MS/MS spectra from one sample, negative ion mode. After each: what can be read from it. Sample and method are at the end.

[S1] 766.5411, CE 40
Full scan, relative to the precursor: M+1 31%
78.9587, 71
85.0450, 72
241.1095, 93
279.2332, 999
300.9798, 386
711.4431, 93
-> Tentative composition C43H77NO8P-. This scan alone may not settle the call. Retention time: 10.2 min.

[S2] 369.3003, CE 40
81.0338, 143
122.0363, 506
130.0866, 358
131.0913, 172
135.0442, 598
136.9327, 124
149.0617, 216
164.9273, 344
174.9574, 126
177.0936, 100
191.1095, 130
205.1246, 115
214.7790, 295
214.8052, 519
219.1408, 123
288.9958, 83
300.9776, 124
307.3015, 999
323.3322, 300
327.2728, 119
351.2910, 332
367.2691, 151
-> Tentative composition C22H41O4-. The spectrum may be mixed. Retention time: 10.2 min.

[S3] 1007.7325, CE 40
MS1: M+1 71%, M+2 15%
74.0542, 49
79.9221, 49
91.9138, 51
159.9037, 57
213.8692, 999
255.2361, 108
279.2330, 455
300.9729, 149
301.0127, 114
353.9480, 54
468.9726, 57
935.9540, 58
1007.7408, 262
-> Tentative composition C58H104O11P-. Much of the strong signal is not assigned to this ion. Retention time: 10.2 min.

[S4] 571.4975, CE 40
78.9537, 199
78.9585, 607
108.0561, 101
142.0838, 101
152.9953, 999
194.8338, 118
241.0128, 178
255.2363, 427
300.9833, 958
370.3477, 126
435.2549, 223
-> Tentative composition C34H68ClN2O2-. Another ion of the same compound would help confirm this. The spectrum may be mixed. Retention time: 10.2 min.

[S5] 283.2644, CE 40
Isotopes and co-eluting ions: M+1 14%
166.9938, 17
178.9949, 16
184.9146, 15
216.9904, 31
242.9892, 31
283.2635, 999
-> The ion is C18H35O2-. Retention time: 10.2 min.

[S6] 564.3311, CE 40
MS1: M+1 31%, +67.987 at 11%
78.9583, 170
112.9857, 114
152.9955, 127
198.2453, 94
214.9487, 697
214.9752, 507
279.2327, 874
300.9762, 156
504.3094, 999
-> The ion is C27H51NO9P-. Retention time: 10.2 min.

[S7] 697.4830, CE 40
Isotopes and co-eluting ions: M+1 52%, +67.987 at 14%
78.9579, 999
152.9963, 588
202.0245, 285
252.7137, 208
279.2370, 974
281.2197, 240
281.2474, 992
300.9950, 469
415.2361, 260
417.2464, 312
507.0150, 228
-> C39H70O8P-; most likely C39H71O8P as [M-H]-. No structure assigned. Retention time: 10.2 min.

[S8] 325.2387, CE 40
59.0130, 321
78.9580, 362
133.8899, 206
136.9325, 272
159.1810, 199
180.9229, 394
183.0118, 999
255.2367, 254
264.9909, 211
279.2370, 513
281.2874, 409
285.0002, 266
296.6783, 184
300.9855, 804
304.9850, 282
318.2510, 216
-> Tentative composition C19H33O4-. The spectrum may be mixed. Retention time: 10.2 min.

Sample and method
Sample origin: Triticum aestivum
Instrument: Thermo Q Exactive HF-X Orbitrap
Sample metadata: extract: 80% methanol; material: grain; method: negative polarity, C18; strain: Zhoumai 22; sample source: wheat grains; cultivar: ZM22
Title: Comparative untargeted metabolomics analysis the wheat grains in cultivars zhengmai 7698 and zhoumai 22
